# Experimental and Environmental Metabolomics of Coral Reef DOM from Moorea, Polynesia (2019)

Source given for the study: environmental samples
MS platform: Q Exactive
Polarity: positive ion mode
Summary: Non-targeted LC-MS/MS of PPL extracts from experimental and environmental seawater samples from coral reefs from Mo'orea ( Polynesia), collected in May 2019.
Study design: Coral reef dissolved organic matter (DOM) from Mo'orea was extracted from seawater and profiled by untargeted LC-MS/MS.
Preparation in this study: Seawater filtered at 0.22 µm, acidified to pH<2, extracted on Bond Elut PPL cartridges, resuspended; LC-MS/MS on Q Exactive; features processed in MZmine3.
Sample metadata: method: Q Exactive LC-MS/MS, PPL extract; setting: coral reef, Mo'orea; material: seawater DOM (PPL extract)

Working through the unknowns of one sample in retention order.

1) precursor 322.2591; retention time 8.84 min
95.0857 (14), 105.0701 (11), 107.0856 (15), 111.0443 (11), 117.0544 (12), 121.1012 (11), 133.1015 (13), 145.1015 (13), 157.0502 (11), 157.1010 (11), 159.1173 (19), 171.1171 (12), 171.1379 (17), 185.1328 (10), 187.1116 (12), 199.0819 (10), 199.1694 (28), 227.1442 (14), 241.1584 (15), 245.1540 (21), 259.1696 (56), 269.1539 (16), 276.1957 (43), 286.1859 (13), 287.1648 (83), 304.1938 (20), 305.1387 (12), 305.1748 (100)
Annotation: Small ions: 121.1012 C9H13+, 117.0544 C5H9O3+, 111.0443 C6H7O2+, 107.0856 C8H11+, 105.0701 C8H9+, 95.0857 C7H11+. Formula: undetermined. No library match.

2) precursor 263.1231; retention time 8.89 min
77.0058 (28, C2H5OS+), 79.0545 (18, C6H7+), 81.0701 (75, C6H9+), 83.0857 (14, C6H11+), 93.0700 (39, C7H9+), 95.0856 (99, C7H11+), 103.0213 (18, C4H7OS+), 105.0700 (12, C8H9+), 107.0856 (56, C8H11+), 109.1013 (38, C8H13+), 117.0370 (36, C5H9OS+), 119.0528 (12, C5H11OS+), 119.0857 (17, C9H11+), 121.1013 (70, C9H13+), 123.0804 (14, C8H11O+), 123.1169 (17, C9H15+), 133.1012 (17, C10H13+), 135.1169 (34, C10H15+), 137.1326 (33, C10H17+), 143.0622 (20, C8H12Cl+), 149.1326 (17, C11H17+), 159.1170 (13), 177.1639 (81, C13H21+ loss of H3ClOS), 203.1433 (12), 217.1588 (14), 227.1463 (65, C13H23OS+ loss of HCl), 245.1538 (32), 263.1234 (100, precursor)
Annotation: Ion formula probably C13H24ClOS+.

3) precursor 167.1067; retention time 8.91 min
79.0545 (13, C6H7+ loss of C4H8O2), 81.0701 (19, C6H9+ loss of C4H6O2), 84.9599 (100), 85.0649 (6, C5H9O+ loss of C5H6O), 91.0543 (8, C7H7+ loss of C3H8O2), 93.0700 (9, C7H9+ loss of C3H6O2), 95.0856 (4, C7H11+ loss of C3H4O2), 97.1013 (11, C7H13+ loss of C3H2O2), 102.9703 (22), 107.0856 (42, C8H11+ loss of C2H4O2), 109.0649 (51, C7H9O+ loss of C3H6O), 120.9809 (11), 121.1012 (14, C9H13+ loss of CH2O2), 123.0805 (6, C8H11O+ loss of C2H4O), 125.0962 (24, C8H13O+ loss of C2H2O), 131.0856 (16, C10H11+ loss of 2 H2O), 143.9970 (6), 149.0963 (17, C10H13O+ loss of H2O), 167.1068 (37, precursor)
Annotation: Ion C10H15O2+, likely [M+H]+ of C10H14O2; structure open.

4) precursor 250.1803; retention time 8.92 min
111.0445 (4, C6H7O2+), 115.0753 (3, C6H11O2+), 129.0546 (2), 138.0549 (4, C7H8NO2+), 143.0707 (6), 161.0810 (7), 173.0962 (2, C12H13O+ loss of C3H11NO), 176.0604 (2), 177.0912 (5, C11H13O2+ loss of C4H11N), 190.1303 (2), 191.1069 (5, C12H15O2+ loss of C3H9N), 194.1178 (42, C11H16NO2+ loss of C4H8), 232.1061 (3), 232.1436 (2), 233.1534 (6, C15H21O2+ loss of NH3), 250.1803 (100, precursor)
Annotation: Ion C15H24NO2+, likely [M+H]+ of C15H23NO2; structure open.

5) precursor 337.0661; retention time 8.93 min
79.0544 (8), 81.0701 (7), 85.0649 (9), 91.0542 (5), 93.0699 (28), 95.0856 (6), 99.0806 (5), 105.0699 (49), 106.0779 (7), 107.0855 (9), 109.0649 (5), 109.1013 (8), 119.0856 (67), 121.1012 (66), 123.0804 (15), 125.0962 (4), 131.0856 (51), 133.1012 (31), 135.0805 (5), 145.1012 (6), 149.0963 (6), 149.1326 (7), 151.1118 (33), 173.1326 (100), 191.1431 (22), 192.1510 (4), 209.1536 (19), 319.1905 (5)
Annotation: Small ions: 133.1012 C10H13+, 131.0856 C10H11+, 123.0804 C8H11O+, 121.1012 C9H13+, 119.0856 C9H11+, 109.1013 C8H13+, 109.0649 C7H9O+, 107.0855 C8H11+, 105.0699 C8H9+, 95.0856 C7H11+, 93.0699 C7H9+, 91.0542 C7H7+, 85.0649 C5H9O+, 81.0701 C6H9+, 79.0544 C6H7+. Tentative formulas, best first: C14H18BrN4O+ (score 0.14, explains 90%); C17H18ClO3S+ (score 0.13, explains 90%). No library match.

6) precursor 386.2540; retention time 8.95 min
87.0442 (34, C4H7O2+), 121.0648 (32, C8H9O+), 163.0755 (10, C10H11O2+), 177.1275 (49, C12H17O+), 207.1018 (100, C12H15O3+), 263.1644 (21), 313.1649 (14, C16H25O6+ loss of C4H11N)
Annotation: [M+NH4]+ of C20H32O6, probably Cc1cc(CCC(=O)OCCOCCOCCO)cc(C(C)(C)C)c1O. Class: Benzene and substituted derivatives.
Ranked candidates for C20H32O6 [M+NH4]+: 0.80 Cc1cc(CCC(=O)OCCOCCOCCO)cc(C(C)(C)C)c1O; 0.20 other

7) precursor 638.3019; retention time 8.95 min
87.0442 (31, C4H7O2+), 99.0444 (5, C5H7O2+), 105.0548 (4, C4H9O3+), 155.0704 (100, C8H11O3+), 173.0813 (17, C8H13O4+), 191.0911 (8, C8H15O5+), 241.1066 (10, C12H17O5+), 259.1179 (23, C12H19O6+), 277.1282 (6, C12H21O7+), 345.1548 (14, C16H25O8+), 363.1655 (4, C16H27O9+)
Annotation: [M+NH4]+ of C28H44O15, probably CC(O)CC(=O)OC(C)CC(=O)OC(C)CC(=O)OC(C)CC(=O)OC(C)CC(=O)OC(C)CC(=O)OC(C)CC(=O)O. Class: Carboxylic acids and derivatives.
Ranked candidates for C28H44O15 [M+NH4]+: 0.73 CC(O)CC(=O)OC(C)CC(=O)OC(C)CC(=O)OC(C)CC(=O)OC(C)CC(=O)OC(C)CC(=O)OC(C)CC(=O)O; 0.27 other

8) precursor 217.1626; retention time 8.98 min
77.0058 (34, C2H5OS+), 83.0493 (7, C5H7O+), 83.0857 (14, C6H11+), 85.1013 (11, C6H13+), 87.0264 (2, C4H7S+), 89.0598 (4), 91.0213 (15, C3H7OS+), 95.0855 (3, C7H11+), 97.1013 (22, C7H13+), 101.0598 (6), 105.0370 (11, C4H9OS+), 109.1014 (3, C8H13+), 111.0441 (26), 111.1169 (16, C8H15+), 119.0526 (11, C5H11OS+ loss of C7H14), 127.0754 (2), 129.0547 (9), 133.0683 (3, C6H13OS+ loss of C6H12), 143.0859 (3), 147.0829 (2), 155.0704 (44), 157.1014 (8), 171.1168 (4), 173.0811 (38), 175.1118 (3), 199.0961 (4), 199.1121 (9), 217.1620 (100, precursor)
Annotation: Ion C12H25OS+, likely [M+H]+ of C12H24OS; structure open. This scan alone may not settle the call.
